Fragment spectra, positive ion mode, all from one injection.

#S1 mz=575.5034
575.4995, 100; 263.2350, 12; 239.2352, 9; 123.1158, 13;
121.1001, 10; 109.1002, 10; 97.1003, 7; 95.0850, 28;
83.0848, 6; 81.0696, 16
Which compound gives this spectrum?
C37H67O4+; most likely C37H68O5 as [M+H-H2O]+. No structure assigned. Class: Glycerolipids. (p = 0.90). RT 910 s. Energy setting: 27.
Assigned peaks: 81.0696 C6H9+ | 83.0848 C6H11+ | 95.0850 C7H11+ | 97.1003 C7H13+ | 109.1002 C8H13+ | 121.1001 C9H13+ | 123.1158 C9H15+ | 239.2352 C16H31O+ | 263.2350 C18H31O+ | 575.4995 precursor

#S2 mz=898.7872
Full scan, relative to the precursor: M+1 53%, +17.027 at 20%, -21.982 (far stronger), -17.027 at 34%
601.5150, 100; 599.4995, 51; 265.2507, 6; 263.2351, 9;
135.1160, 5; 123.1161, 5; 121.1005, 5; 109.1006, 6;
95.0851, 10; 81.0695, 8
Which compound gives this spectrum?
Tentative composition C57H104NO6+. RT 903 s. Energy setting: 27.
Assigned peaks: 81.0695 C6H9+ | 95.0851 C7H11+ | 109.1006 C8H13+ | 121.1005 C9H13+ | 123.1161 C9H15+ | 135.1160 C10H15+ | 263.2351 C18H31O+ | 265.2507 C18H33O+ | 599.4995 C39H67O4+ | 601.5150 C39H69O4+

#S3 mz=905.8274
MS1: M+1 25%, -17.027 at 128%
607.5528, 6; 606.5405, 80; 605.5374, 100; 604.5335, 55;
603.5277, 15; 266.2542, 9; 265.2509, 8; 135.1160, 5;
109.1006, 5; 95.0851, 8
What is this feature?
Composition C56H109N2O6+; not identified further. This ion alone may not settle the call. (p = 0.96). RT 904 s. Energy setting: 27.
Assigned peaks: 95.0851 C7H11+ | 109.1006 C8H13+ | 135.1160 C10H15+ | 265.2509 C18H33O+ | 603.5277 C34H71N2O6+ | 606.5405 C38H72NO4+

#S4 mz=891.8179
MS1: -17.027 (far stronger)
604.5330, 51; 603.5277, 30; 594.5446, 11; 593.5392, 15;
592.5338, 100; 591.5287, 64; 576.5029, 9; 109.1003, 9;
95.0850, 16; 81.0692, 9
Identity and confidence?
Composition C56H108NO6+; not identified further. The selected precursor is its M+1 isotope peak. RT 908 s. Energy setting: 27.

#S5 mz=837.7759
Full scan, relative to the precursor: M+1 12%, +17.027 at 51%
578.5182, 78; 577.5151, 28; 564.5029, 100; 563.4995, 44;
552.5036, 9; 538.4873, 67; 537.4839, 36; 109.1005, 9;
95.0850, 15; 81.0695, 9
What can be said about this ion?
Composition C52H102NO6+; not identified further. The selected precursor is its M+1 isotope peak. RT 908 s. Energy setting: 27.

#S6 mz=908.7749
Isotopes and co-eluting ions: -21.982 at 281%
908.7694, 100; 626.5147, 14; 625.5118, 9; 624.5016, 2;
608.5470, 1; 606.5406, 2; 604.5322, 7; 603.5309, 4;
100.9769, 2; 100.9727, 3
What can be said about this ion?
Tentative composition C57H104NaO6+. The selected precursor is its M+1 isotope peak. RT 905 s. Energy setting: 27.

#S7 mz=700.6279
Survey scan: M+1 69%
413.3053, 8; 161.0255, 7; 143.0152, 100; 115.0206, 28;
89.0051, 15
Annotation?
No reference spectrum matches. Tentative formulas, best first: C42H86NO4S+, score 0.22. RT 898 s. Energy setting: 27.

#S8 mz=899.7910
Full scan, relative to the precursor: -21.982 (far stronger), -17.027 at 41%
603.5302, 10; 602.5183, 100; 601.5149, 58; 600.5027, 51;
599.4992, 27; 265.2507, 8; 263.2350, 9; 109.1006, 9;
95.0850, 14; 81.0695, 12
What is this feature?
Composition C57H104NO6+; not identified further. The selected precursor is its M+1 isotope peak. RT 903 s. Energy setting: 27.

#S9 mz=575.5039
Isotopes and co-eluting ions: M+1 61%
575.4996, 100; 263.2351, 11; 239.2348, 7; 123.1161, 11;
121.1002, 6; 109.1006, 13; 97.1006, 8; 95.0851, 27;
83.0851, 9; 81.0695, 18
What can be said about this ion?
Tentative composition C37H67O4+. The call may need more than this one scan. (p = 0.68). RT 901 s. Energy setting: 27.
Assigned peaks: 81.0695 C6H9+ | 83.0851 C6H11+ | 95.0851 C7H11+ | 97.1006 C7H13+ | 109.1006 C8H13+ | 121.1002 C9H13+ | 123.1161 C9H15+ | 239.2348 C16H31O+ | 263.2351 C18H31O+ | 575.4996 precursor

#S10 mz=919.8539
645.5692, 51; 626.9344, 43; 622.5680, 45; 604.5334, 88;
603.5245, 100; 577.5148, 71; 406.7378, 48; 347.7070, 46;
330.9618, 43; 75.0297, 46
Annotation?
Tentative composition C58H112NO6+. The selected precursor is its M+1 isotope peak. RT 910 s. Energy setting: 27.

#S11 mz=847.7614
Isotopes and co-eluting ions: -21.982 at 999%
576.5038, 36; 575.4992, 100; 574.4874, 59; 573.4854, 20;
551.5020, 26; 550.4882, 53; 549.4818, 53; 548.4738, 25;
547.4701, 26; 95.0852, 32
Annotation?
Tentative composition C53H100NO6+. RT 910 s. Energy setting: 27.

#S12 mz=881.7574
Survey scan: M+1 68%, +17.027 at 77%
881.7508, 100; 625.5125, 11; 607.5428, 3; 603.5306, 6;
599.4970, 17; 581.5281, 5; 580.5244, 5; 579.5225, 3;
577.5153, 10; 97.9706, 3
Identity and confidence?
C55H102NaO6+; most likely C55H102O6 as [M+Na]+. No structure assigned. Class: Glycerolipids. This scan alone may not settle the call. (p = 0.91). RT 904 s. Energy setting: 27.
Assigned peaks: 581.5281 C40H69O2+ | 599.4970 C37H68NaO4+ | 625.5125 C39H70NaO4+ | 881.7508 precursor

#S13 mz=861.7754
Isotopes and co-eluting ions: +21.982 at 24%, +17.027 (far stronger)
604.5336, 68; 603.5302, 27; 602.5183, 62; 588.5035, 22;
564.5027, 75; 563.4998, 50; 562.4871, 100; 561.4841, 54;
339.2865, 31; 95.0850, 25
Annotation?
Tentative composition C54H102NO6+. The selected precursor is its M+1 isotope peak. RT 905 s. Energy setting: 27.

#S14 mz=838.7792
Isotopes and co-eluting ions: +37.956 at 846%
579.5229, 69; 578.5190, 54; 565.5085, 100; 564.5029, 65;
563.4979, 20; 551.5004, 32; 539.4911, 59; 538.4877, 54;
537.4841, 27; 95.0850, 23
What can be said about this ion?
Tentative composition C52H102NO6+. The selected precursor is its M+2 isotope peak. RT 908 s. Energy setting: 27.

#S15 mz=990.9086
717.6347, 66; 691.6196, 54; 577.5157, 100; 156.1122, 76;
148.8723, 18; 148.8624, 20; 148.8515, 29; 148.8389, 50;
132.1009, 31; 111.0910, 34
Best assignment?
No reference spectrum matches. No confident formula. Low-mass fragments fit 156.1122 C7H14N3O+, 132.1009 C6H14NO2+, 111.0910 C6H11N2+. RT 904 s. Energy setting: 27.

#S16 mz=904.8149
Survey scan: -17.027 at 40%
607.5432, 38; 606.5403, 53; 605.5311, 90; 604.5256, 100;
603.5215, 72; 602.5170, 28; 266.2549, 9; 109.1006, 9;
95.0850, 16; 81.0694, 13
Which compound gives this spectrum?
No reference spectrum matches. No confident formula. Low-mass fragments fit 109.1006 C8H13+, 95.0850 C7H11+, 81.0694 C6H9+. RT 898 s. Energy setting: 27.

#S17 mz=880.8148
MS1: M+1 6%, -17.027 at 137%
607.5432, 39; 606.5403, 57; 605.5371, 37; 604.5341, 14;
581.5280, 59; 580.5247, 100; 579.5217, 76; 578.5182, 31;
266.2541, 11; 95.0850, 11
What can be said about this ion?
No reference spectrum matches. No confident formula. Low-mass fragments fit 95.0850 C7H11+. RT 905 s. Energy setting: 27.

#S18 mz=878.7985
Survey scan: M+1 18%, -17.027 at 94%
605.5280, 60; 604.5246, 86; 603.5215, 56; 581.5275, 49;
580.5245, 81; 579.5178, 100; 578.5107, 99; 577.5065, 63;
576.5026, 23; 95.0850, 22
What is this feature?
Tentative composition C55H106NO6+. The selected precursor is its M+2 isotope peak. (p = 0.62). RT 899 s. Energy setting: 27.

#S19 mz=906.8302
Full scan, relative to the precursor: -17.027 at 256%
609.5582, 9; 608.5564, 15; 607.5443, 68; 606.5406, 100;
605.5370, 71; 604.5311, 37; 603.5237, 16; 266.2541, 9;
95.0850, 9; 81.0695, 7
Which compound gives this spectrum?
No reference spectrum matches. No confident formula. Low-mass fragments fit 95.0850 C7H11+, 81.0695 C6H9+. RT 906 s. Energy setting: 27.

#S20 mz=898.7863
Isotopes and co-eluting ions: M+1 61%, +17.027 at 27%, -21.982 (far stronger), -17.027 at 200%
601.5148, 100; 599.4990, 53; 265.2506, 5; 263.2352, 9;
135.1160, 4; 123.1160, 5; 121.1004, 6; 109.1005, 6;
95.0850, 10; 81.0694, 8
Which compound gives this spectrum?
Tentative composition C57H104NO6+. RT 909 s. Energy setting: 27.
Assigned peaks: 81.0694 C6H9+ | 95.0850 C7H11+ | 109.1005 C8H13+ | 121.1004 C9H13+ | 123.1160 C9H15+ | 135.1160 C10H15+ | 263.2352 C18H31O+ | 265.2506 C18H33O+ | 599.4990 C39H67O4+ | 601.5148 C39H69O4+

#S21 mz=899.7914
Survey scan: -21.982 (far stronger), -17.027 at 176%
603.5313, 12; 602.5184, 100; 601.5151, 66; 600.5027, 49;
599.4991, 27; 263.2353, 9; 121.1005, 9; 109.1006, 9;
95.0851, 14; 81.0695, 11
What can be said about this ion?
Composition C57H104NO6+; not identified further. The selected precursor is its M+1 isotope peak. RT 909 s. Energy setting: 27.

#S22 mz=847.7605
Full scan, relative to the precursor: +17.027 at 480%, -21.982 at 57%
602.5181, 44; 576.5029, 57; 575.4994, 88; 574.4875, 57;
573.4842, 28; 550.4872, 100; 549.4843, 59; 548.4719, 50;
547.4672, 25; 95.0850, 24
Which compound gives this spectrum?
Composition C53H100NO6+; not identified further. Class: Glycerolipids. The selected precursor is its M+1 isotope peak. (p = 0.96). RT 903 s. Energy setting: 27.

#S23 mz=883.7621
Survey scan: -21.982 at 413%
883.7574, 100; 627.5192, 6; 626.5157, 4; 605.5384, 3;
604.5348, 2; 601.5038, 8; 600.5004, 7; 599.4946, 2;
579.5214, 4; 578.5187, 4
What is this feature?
Tentative composition C55H102NaO6+. The selected precursor is its M+2 isotope peak. RT 905 s. Energy setting: 27.

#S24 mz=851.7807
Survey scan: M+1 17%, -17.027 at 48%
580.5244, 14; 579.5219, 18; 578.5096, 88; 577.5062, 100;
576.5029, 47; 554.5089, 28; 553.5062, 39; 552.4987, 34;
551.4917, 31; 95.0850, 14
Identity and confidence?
Tentative composition C52H103N2O6+. This ion alone may not settle the call. RT 898 s. Energy setting: 27.

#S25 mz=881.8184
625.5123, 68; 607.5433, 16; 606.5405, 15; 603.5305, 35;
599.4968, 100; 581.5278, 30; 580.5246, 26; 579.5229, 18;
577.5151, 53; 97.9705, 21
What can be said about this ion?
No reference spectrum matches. No confident formula. The spectrum may be mixed. RT 908 s. Energy setting: 27.

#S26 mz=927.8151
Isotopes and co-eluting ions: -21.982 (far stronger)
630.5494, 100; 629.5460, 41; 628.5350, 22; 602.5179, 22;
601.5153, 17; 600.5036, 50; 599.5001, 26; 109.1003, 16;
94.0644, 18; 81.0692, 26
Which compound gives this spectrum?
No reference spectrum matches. No confident formula. Low-mass fragments fit 109.1003 C8H13+, 94.0644 C6H8N+, 81.0692 C6H9+. RT 905 s. Energy setting: 27.

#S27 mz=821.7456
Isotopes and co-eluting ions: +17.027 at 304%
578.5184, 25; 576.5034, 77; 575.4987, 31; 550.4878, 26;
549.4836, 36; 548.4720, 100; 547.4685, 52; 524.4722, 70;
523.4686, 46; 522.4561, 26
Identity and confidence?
Tentative composition C51H98NO6+. The selected precursor is its M+1 isotope peak. RT 901 s. Energy setting: 27.

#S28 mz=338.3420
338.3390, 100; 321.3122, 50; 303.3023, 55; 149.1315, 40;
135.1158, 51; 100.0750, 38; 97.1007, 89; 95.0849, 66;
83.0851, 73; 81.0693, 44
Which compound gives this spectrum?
C22H44NO+; most likely C22H43NO as [M+H]+. No structure assigned. Class: Fatty Acyls. (p = 0.96). RT 909 s. Energy setting: 27.
Assigned peaks: 81.0693 C6H9+ | 83.0851 C6H11+ | 95.0849 C7H11+ | 97.1007 C7H13+ | 100.0750 C5H10NO+ | 135.1158 C10H15+ | 149.1315 C11H17+ loss of C11H27NO | 303.3023 C22H39+ loss of H2O + NH3 | 321.3122 C22H41O+ loss of NH3 | 338.3390 precursor

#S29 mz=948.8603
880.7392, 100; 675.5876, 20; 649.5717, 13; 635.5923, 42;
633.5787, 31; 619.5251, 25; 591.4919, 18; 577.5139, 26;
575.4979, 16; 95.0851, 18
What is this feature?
Composition C59H114NO7+; not identified further. Class: Glycerolipids. (p = 0.92). RT 902 s. Energy setting: 27.
Assigned peaks: 95.0851 C7H11+ | 575.4979 C37H67O4+ | 577.5139 C37H69O4+ | 619.5251 C39H71O5+ | 633.5787 C41H77O4+ | 635.5923 C41H79O4+ | 649.5717 C41H77O5+ | 675.5876 C43H79O5+

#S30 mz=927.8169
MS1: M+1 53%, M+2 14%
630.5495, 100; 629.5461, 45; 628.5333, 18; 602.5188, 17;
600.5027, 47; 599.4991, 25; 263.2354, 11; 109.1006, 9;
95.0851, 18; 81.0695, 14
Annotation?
Composition C59H108NO6+; not identified further. The selected precursor is its M+1 isotope peak. RT 898 s. Energy setting: 27.

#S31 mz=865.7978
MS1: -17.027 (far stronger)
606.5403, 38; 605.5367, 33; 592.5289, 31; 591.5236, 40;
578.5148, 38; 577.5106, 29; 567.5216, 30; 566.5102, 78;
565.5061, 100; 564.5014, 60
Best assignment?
Composition C53H105N2O6+; not identified further. This ion alone may not settle the call. (p = 0.98). RT 905 s. Energy setting: 27.
Assigned peaks: 566.5102 C35H68NO4+ | 577.5106 C32H69N2O6+ | 592.5289 C37H70NO4+ | 606.5403 C38H72NO4+

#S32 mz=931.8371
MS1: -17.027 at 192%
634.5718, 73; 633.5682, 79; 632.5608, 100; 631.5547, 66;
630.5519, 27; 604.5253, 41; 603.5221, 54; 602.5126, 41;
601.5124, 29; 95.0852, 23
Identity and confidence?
Tentative composition C59H111O7+. This ion alone may not settle the call. RT 910 s. Energy setting: 27.

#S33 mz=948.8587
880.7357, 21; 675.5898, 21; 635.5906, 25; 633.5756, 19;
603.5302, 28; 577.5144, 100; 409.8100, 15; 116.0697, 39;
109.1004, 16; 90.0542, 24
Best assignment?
Tentative composition C59H114NO7+. Class: Glycerolipids. This scan alone may not settle the call. (p = 0.89). RT 909 s. Energy setting: 27.
Assigned peaks: 109.1004 C8H13+ | 577.5144 C37H69O4+ | 603.5302 C39H71O4+ | 633.5756 C41H77O4+ | 675.5898 C43H79O5+

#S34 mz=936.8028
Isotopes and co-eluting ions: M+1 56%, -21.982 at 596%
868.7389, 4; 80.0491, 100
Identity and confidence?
Tentative composition C60H106NO6+. (p = 0.85). RT 901 s. Energy setting: 27.

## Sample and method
Organism or sample type: Helicoverpa armigera
Instrument: Thermo Fusion Tribrid Orbitrap
Time: late response (48 h)
Medium: artificial diet
Method: positive mode
Treatment: artificial diet (control)
Material: whole larvae
Sample: sample source: Late
Data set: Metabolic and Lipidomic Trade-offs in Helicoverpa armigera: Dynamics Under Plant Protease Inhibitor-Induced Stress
